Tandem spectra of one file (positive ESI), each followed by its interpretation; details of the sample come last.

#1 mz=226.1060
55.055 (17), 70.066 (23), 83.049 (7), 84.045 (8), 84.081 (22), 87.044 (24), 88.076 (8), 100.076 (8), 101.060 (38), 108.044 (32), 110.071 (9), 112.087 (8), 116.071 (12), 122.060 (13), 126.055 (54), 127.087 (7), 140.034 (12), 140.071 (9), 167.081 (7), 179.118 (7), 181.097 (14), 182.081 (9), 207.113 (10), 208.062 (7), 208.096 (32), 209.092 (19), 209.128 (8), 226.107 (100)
C11H16NO4+; most likely C11H15NO4 as [M+H]+. No structure assigned. Estimated probability 0.79. Eluted at 24 s.
Assigned peaks: 55.055 C4H7+; 70.066 C4H8N+; 83.049 C5H7O+; 84.045 C4H6NO+; 84.081 C5H10N+; 87.044 C4H7O2+; 88.076 C4H10NO+; 100.076 C5H10NO+; 101.060 C5H9O2+; 108.044 C6H6NO+; 116.071 C5H10NO2+; 122.060 C7H8NO+; 126.055 C6H8NO2+; 140.034 C6H6NO3+ (C5H10O lost); 140.071 C7H10NO2+ (C4H6O2 lost); 182.081 C9H12NO3+ (C2H4O lost); 208.096 C11H14NO3+ (H2O lost); 226.107 precursor

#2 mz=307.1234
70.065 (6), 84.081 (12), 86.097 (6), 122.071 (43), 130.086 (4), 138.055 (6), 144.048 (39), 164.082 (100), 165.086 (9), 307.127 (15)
C14H19N4O2S+; most likely C14H19N4O2S as [M]+. No structure assigned. Estimated probability 0.87. Eluted at 25 s.
Assigned peaks: 70.065 C4H8N+; 84.081 C5H10N+; 86.097 C5H12N+; 122.071 C6H8N3+; 130.086 C6H12NO2+; 138.055 C7H8NO2+; 144.048 C6H10NOS+; 164.082 C8H10N3O+
Chance of each structure for C14H19N4O2S [M]+: CC(=O)Nc1nc(C)ncc1C[n+]1csc(CCO)c1C (in silico), p=0.16; CC(=O)OCCc1sc[n+](Cc2cnc(C)nc2N)c1C, p=0.08; CC(=O)Nc1ccc(C[n+]2csc(CCO)c2C)c(N)n1, p=0.05; something else, p=0.71

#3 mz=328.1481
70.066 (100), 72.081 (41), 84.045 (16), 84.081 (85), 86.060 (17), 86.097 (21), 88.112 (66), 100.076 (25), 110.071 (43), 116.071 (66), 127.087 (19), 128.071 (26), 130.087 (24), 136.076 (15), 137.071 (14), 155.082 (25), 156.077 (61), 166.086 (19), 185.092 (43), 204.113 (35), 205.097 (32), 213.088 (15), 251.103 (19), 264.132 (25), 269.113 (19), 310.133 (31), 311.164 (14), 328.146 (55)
Best ion formula, uncertain: C12H23N3NaO6+. Another ion of the same compound would help confirm this. Estimated probability 0.78. Eluted at 29 s.
Assigned peaks: 70.066 C4H8N+; 72.081 C4H10N+; 84.045 C4H6NO+; 84.081 C5H10N+; 86.060 C4H8NO+; 86.097 C5H12N+; 88.112 C5H14N+; 100.076 C5H10NO+; 110.071 C5H8N3+; 116.071 C5H10NO2+; 127.087 C6H11N2O+; 128.071 C6H10NO2+; 130.087 C6H12NO2+; 136.076 C8H10NO+; 137.071 C7H9N2O+; 155.082 C7H11N2O2+; 156.077 C6H10N3O2+; 166.086 C9H12NO2+; 185.092 C8H13N2O3+; 204.113 C11H14N3O+; 205.097 C11H13N2O2+; 213.088 C9H13N2O4+; 251.103 C12H15N2O4+ (H8NNaO2 lost); 264.132 C11H19N3NaO3+ (CH2O2 + H2O lost); 269.113 C12H17N2O5+ (H6NNaO lost); 328.146 precursor

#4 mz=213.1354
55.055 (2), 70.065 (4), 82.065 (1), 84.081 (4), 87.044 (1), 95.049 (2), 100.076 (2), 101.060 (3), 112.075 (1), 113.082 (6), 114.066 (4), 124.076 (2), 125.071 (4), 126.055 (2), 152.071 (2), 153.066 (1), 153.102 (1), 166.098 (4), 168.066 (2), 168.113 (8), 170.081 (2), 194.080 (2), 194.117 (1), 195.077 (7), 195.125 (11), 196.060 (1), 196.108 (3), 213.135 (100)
Best ion formula, uncertain: C9H17N4O2+. Estimated probability 0.85. Eluted at 26 s.
Assigned peaks: 55.055 C4H7+; 70.065 C4H8N+; 82.065 C5H8N+; 84.081 C5H10N+; 87.044 C4H7O2+; 95.049 C6H7O+; 100.076 C5H10NO+; 101.060 C5H9O2+; 112.075 C6H10NO+; 113.082 C4H9N4+; 114.066 C4H8N3O+ (C5H9NO lost); 124.076 C7H10NO+ (C2H7N3O lost); 125.071 C6H9N2O+ (C3H8N2O lost); 126.055 C6H8NO2+ (C3H9N3 lost); 152.071 C8H10NO2+ (CH7N3 lost); 153.066 C7H9N2O2+ (C2H8N2 lost); 153.102 C8H13N2O+ (CH4N2O lost); 166.098 C8H12N3O+ (CH5NO lost); 168.113 C8H14N3O+ (CH3NO lost); 194.117 C9H14N4O+•; 195.125 C9H15N4O+ (H2O lost); 196.108 C9H14N3O2+ (NH3 lost); 213.135 precursor

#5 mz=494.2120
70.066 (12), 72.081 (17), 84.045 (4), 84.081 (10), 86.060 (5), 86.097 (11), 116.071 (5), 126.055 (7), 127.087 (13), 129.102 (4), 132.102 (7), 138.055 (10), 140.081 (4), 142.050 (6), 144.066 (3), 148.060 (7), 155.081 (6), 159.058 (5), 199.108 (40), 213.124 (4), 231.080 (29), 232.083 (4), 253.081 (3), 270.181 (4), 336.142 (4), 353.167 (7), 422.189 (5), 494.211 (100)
Fragments with one fitting formula: 144.066 C6H10NO3+, 142.050 C6H8NO3+, 140.081 C6H10N3O+, 116.071 C5H10NO2+, 86.097 C5H12N+, 86.060 C4H8NO+, 84.081 C5H10N+, 84.045 C4H6NO+, 72.081 C4H10N+, 70.066 C4H8N+. Candidate ion formulas, none certain: C23H32N3O9+ 0.21. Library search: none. Eluted at 25 s.

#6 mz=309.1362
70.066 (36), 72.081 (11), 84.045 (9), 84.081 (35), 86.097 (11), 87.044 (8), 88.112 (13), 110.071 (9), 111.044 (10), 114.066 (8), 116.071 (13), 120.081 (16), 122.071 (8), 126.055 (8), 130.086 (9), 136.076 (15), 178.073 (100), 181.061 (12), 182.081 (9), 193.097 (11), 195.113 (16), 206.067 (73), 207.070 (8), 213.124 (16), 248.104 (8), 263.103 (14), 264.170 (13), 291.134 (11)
Fragments with one fitting formula: 120.081 C8H10N+, 116.071 C5H10NO2+, 88.112 C5H14N+, 87.044 C4H7O2+, 86.097 C5H12N+, 84.081 C5H10N+, 84.045 C4H6NO+, 72.081 C4H10N+, 70.066 C4H8N+. No confident formula. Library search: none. Eluted at 30 s.

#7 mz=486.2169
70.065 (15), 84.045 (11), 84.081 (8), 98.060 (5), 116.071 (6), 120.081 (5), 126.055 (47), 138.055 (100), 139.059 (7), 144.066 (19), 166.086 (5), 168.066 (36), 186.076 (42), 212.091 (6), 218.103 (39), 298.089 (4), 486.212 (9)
Best ion formula, uncertain: C19H36NO13+. Estimated probability 0.59. Eluted at 29 s.
Assigned peaks: 70.065 C4H8N+; 84.045 C4H6NO+; 84.081 C5H10N+; 98.060 C5H8NO+; 116.071 C5H10NO2+; 120.081 C8H10N+; 126.055 C6H8NO2+; 138.055 C7H8NO2+; 144.066 C6H10NO3+; 166.086 C9H12NO2+; 168.066 C8H10NO3+; 186.076 C8H12NO4+; 212.091 C10H14NO4+; 218.103 C9H16NO5+

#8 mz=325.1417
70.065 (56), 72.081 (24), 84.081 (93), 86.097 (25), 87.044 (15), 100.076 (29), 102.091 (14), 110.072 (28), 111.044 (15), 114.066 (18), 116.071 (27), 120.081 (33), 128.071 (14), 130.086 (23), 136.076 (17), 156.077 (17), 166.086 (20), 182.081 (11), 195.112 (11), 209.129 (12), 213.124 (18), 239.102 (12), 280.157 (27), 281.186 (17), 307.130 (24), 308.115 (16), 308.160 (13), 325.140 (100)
C15H21N2O6+; most likely C15H20N2O6 as [M+H]+. No structure assigned. Estimated probability 0.84. Eluted at 31 s.
Assigned peaks: 70.065 C4H8N+; 72.081 C4H10N+; 84.081 C5H10N+; 86.097 C5H12N+; 87.044 C4H7O2+; 100.076 C5H10NO+; 102.091 C5H12NO+; 111.044 C6H7O2+; 116.071 C5H10NO2+; 120.081 C8H10N+; 128.071 C6H10NO2+; 130.086 C6H12NO2+; 136.076 C8H10NO+; 166.086 C9H12NO2+; 182.081 C9H12NO3+; 195.112 C10H15N2O2+; 209.129 C11H17N2O2+; 213.124 C10H17N2O3+; 239.102 C11H15N2O4+ (C4H6O2 lost); 307.130 C15H19N2O5+ (H2O lost); 325.140 precursor

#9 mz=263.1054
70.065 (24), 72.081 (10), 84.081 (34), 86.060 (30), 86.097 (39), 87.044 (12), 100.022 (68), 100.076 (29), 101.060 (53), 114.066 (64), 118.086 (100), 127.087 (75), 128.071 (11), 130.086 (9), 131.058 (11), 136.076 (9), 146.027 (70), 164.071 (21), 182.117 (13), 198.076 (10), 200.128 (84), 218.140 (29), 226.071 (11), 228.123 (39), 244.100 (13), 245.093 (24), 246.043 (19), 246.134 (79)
Fragments with one fitting formula: 118.086 C5H12NO2+, 87.044 C4H7O2+, 86.097 C5H12N+, 86.060 C4H8NO+, 84.081 C5H10N+, 72.081 C4H10N+, 70.065 C4H8N+. No confident formula. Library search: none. Eluted at 27 s.

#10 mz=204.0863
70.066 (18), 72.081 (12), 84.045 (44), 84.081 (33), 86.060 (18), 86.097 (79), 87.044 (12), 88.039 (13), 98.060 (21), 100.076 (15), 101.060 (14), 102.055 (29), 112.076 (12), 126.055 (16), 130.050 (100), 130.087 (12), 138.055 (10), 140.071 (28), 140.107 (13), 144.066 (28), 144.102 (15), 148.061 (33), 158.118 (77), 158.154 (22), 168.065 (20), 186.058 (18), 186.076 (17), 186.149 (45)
Tentatively 2-(propanoylamino)pentanedioic acid, CCC(=O)NC(CCC(=O)O)C(=O)O or a related isomer (C8H13NO5, [M+H]+). Likely class: Carboxylic acids and derivatives. Estimated probability 0.57. Eluted at 28 s.
Assigned peaks: 70.066 C4H8N+; 72.081 C4H10N+; 84.045 C4H6NO+; 84.081 C5H10N+; 86.060 C4H8NO+; 86.097 C5H12N+; 87.044 C4H7O2+; 88.039 C3H6NO2+; 98.060 C5H8NO+; 100.076 C5H10NO+; 101.060 C5H9O2+; 102.055 C4H8NO2+; 112.076 C6H10NO+ (C2H4O4 lost); 126.055 C6H8NO2+ (C2H6O3 lost); 130.050 C5H8NO3+ (C3H6O2 lost); 130.087 C6H12NO2+ (C2H2O3 lost); 138.055 C7H8NO2+ (CH6O3 lost); 140.071 C7H10NO2+ (CH2O2 + H2O lost); 144.066 C6H10NO3+ (C2H4O2 lost); 148.061 C5H10NO4+ (C3H4O lost); 168.065 C8H10NO3+ (2 H2O lost); 186.076 C8H12NO4+ (H2O lost)
Chance of each structure for C8H13NO5 [M+H]+: 2-(propanoylamino)pentanedioic acid, CCC(=O)NC(CCC(=O)O)C(=O)O, p=0.40; something else, p=0.60

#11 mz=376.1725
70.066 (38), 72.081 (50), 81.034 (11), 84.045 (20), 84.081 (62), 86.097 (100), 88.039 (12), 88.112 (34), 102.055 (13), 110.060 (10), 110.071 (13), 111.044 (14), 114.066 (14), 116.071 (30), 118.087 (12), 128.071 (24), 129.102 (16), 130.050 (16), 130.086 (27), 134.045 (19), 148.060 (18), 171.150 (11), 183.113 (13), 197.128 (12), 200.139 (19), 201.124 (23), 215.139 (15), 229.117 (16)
Tentatively Leu-Asp-Glu, CC(C)CC(N)C(=O)NC(CC(=O)O)C(=O)NC(CCC(=O)O)C(=O)O or a related isomer (C15H25N3O8, [M+H]+). Likely class: Polypeptides. Estimated probability 0.52. Eluted at 29 s.
Assigned peaks: 70.066 C4H8N+; 72.081 C4H10N+; 81.034 C5H5O+; 84.045 C4H6NO+; 84.081 C5H10N+; 86.097 C5H12N+; 88.039 C3H6NO2+; 88.112 C5H14N+; 102.055 C4H8NO2+; 110.060 C6H8NO+; 110.071 C5H8N3+; 111.044 C6H7O2+; 114.066 C4H8N3O+; 116.071 C5H10NO2+; 118.087 C5H12NO2+; 128.071 C6H10NO2+; 129.102 C6H13N2O+; 130.050 C5H8NO3+; 130.086 C6H12NO2+; 134.045 C4H8NO4+; 148.060 C5H10NO4+; 171.150 C9H19N2O+; 183.113 C9H15N2O2+; 197.128 C10H17N2O2+; 200.139 C9H18N3O2+; 201.124 C9H17N2O3+; 215.139 C10H19N2O3+; 229.117 C10H17N2O4+
Chance of each structure for C15H25N3O8 [M+H]+: Leu-Asp-Glu, CC(C)CC(N)C(=O)NC(CC(=O)O)C(=O)NC(CCC(=O)O)C(=O)O, p=0.08; Leu-Glu-Asp, CC(C)CC(N)C(=O)NC(CCC(=O)O)C(=O)NC(CC(=O)O)C(=O)O, p=0.08; something else, p=0.84

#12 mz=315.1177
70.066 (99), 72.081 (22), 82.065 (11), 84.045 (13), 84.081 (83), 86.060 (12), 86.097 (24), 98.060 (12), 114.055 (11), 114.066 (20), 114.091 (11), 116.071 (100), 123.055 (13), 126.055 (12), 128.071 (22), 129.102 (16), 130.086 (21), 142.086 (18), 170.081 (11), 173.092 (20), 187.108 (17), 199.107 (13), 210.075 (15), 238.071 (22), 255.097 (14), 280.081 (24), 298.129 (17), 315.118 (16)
Best ion formula, uncertain: C11H20N2NaO7+. Another ion of the same compound would help confirm this. Estimated probability 0.79. Eluted at 26 s.
Assigned peaks: 70.066 C4H8N+; 72.081 C4H10N+; 82.065 C5H8N+; 84.045 C4H6NO+; 84.081 C5H10N+; 86.060 C4H8NO+; 86.097 C5H12N+; 98.060 C5H8NO+; 114.055 C5H8NO2+; 114.091 C6H12NO+; 116.071 C5H10NO2+; 123.055 C6H7N2O+; 126.055 C6H8NO2+; 128.071 C6H10NO2+; 129.102 C6H13N2O+; 130.086 C6H12NO2+; 142.086 C7H12NO2+; 170.081 C8H12NO3+; 173.092 C7H13N2O3+; 187.108 C8H15N2O3+; 199.107 C9H15N2O3+; 238.071 C11H12NO5+ (H8NNaO2 lost); 315.118 precursor

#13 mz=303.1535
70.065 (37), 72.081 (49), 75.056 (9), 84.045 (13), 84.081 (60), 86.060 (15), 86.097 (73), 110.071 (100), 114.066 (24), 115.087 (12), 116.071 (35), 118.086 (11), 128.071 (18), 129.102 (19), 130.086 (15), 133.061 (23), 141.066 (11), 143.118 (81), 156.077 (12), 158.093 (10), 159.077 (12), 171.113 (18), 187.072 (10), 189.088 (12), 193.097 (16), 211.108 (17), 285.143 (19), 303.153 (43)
Best ion formula, uncertain: C13H23N2O6+. Another ion of the same compound would help confirm this. Estimated probability 0.65. Eluted at 26 s.
Assigned peaks: 70.065 C4H8N+; 72.081 C4H10N+; 75.056 C2H7N2O+; 84.045 C4H6NO+; 84.081 C5H10N+; 86.060 C4H8NO+; 86.097 C5H12N+; 115.087 C5H11N2O+; 116.071 C5H10NO2+; 118.086 C5H12NO2+; 128.071 C6H10NO2+; 129.102 C6H13N2O+; 130.086 C6H12NO2+; 133.061 C4H9N2O3+; 141.066 C6H9N2O2+; 143.118 C7H15N2O+; 159.077 C6H11N2O3+; 171.113 C8H15N2O2+; 187.072 C7H11N2O4+; 189.088 C7H13N2O4+; 193.097 C10H13N2O2+; 211.108 C10H15N2O3+ (C3H8O3 lost); 285.143 C13H21N2O5+ (H2O lost); 303.153 precursor

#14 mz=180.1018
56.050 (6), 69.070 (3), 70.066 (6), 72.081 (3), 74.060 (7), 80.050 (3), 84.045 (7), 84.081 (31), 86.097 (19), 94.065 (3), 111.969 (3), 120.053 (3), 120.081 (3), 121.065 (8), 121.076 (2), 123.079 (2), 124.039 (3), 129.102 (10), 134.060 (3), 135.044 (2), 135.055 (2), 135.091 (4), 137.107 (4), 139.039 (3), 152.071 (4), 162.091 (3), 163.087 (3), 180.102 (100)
C10H14NO2+; most likely C10H13NO2 as [M+H]+. No structure assigned. Estimated probability 0.85. Eluted at 28 s.
Assigned peaks: 56.050 C3H6N+; 69.070 C5H9+; 70.066 C4H8N+; 72.081 C4H10N+; 74.060 C3H8NO+; 80.050 C5H6N+; 84.045 C4H6NO+ (C6H8O lost); 84.081 C5H10N+ (C5H4O2 lost); 94.065 C6H8N+ (C4H6O2 lost); 120.081 C8H10N+ (C2H4O2 lost); 121.065 C8H9O+ (C2H5NO lost); 124.039 C6H6NO2+ (C4H8 lost); 134.060 C8H8NO+ (C2H6O lost); 135.044 C8H7O2+ (C2H7N lost); 152.071 C8H10NO2+ (C2H4 lost); 162.091 C10H12NO+ (H2O lost); 180.102 precursor
Chance of each structure for C10H13NO2 [M+H]+: phenacetin, CCOc1ccc(NC(C)=O)cc1, p=0.20; N-Methylnorsalsolinol, CN1CCc2cc(O)c(O)cc2C1, p=0.03; something else, p=0.77

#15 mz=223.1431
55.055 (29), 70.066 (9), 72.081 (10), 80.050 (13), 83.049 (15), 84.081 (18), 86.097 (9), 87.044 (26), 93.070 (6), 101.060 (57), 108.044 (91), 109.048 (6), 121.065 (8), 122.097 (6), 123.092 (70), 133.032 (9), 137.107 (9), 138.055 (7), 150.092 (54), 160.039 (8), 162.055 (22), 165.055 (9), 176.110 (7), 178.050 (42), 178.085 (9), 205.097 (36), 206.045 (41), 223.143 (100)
Best ion formula, uncertain: C12H19N2O2+. A better scan would help confirm this. Estimated probability 0.73. Eluted at 29 s.
Assigned peaks: 55.055 C4H7+; 70.066 C4H8N+; 72.081 C4H10N+; 80.050 C5H6N+; 83.049 C5H7O+; 84.081 C5H10N+; 86.097 C5H12N+; 87.044 C4H7O2+; 93.070 C7H9+; 101.060 C5H9O2+; 108.044 C6H6NO+; 121.065 C8H9O+; 122.097 C8H12N+; 123.092 C7H11N2+; 137.107 C8H13N2+ (C4H6O2 lost); 138.055 C7H8NO2+ (C5H11N lost); 150.092 C9H12NO+ (C3H7NO lost); 178.085 C10H12NO2+ (C2H7N lost); 223.143 precursor

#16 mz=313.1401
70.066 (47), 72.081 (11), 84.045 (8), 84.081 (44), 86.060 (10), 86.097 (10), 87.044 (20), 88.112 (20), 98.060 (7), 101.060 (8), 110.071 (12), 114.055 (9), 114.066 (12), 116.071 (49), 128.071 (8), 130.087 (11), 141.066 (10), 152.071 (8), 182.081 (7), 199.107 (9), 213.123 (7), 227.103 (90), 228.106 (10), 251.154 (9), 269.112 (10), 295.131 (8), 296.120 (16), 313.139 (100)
Best ion formula, uncertain: C14H21N2O6+. The call may need more than this one scan. Estimated probability 0.53. Eluted at 28 s.
Assigned peaks: 70.066 C4H8N+; 72.081 C4H10N+; 84.045 C4H6NO+; 84.081 C5H10N+; 86.060 C4H8NO+; 86.097 C5H12N+; 87.044 C4H7O2+; 88.112 C5H14N+; 98.060 C5H8NO+; 101.060 C5H9O2+; 114.055 C5H8NO2+; 116.071 C5H10NO2+; 128.071 C6H10NO2+; 130.087 C6H12NO2+; 141.066 C6H9N2O2+; 152.071 C8H10NO2+; 182.081 C9H12NO3+; 199.107 C9H15N2O3+; 213.123 C10H17N2O3+; 227.103 C10H15N2O4+ (C4H6O2 lost); 269.112 C12H17N2O5+ (C2H4O lost); 313.139 precursor

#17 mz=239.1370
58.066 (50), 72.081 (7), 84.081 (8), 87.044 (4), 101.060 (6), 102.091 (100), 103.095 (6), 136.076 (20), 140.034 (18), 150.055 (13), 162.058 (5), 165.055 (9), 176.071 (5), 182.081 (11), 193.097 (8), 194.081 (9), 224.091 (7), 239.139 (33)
Best ion formula, uncertain: C12H19N2O3+. A better scan would help confirm this. Estimated probability 0.72. Eluted at 26 s.
Assigned peaks: 58.066 C3H8N+; 72.081 C4H10N+; 84.081 C5H10N+; 87.044 C4H7O2+; 101.060 C5H9O2+; 102.091 C5H12NO+; 136.076 C8H10NO+; 140.034 C6H6NO3+ (C6H13N lost); 150.055 C8H8NO2+ (C4H11NO lost); 165.055 C9H9O3+ (C3H10N2 lost); 176.071 C10H10NO2+ (C2H9NO lost); 182.081 C9H12NO3+ (C3H7N lost); 193.097 C10H13N2O2+ (C2H6O lost); 194.081 C10H12NO3+ (C2H7N lost); 239.139 precursor

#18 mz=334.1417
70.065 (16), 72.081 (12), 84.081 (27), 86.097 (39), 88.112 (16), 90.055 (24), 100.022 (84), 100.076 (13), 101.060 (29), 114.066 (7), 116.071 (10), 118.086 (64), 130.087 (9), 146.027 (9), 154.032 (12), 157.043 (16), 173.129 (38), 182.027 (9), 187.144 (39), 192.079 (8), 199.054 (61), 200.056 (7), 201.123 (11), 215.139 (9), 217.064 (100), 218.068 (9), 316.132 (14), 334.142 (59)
Best ion formula, uncertain: C16H20N3O5+. A better scan would help confirm this. Estimated probability 0.64. Eluted at 30 s.
Assigned peaks: 70.065 C4H8N+; 72.081 C4H10N+; 84.081 C5H10N+; 86.097 C5H12N+; 88.112 C5H14N+; 90.055 C3H8NO2+; 100.076 C5H10NO+; 101.060 C5H9O2+; 114.066 C4H8N3O+; 116.071 C5H10NO2+; 118.086 C5H12NO2+; 130.087 C6H12NO2+; 334.142 precursor

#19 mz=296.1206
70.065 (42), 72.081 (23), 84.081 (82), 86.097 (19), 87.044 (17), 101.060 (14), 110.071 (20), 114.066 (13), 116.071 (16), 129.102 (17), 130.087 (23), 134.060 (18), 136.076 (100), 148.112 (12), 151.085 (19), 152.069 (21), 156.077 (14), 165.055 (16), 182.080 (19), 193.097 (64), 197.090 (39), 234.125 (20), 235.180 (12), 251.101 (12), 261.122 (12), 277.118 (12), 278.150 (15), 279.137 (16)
Fragments with one fitting formula: 116.071 C5H10NO2+, 87.044 C4H7O2+, 86.097 C5H12N+, 84.081 C5H10N+, 72.081 C4H10N+, 70.065 C4H8N+. No confident formula. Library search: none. Eluted at 27 s.

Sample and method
Sample origin: Mus musculus
MS platform: Q Exactive
Study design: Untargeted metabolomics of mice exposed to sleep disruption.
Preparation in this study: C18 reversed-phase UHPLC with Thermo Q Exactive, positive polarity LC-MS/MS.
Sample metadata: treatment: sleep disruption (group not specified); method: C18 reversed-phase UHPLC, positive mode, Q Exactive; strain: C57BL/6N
Study: ONR MouseStudy
MassIVE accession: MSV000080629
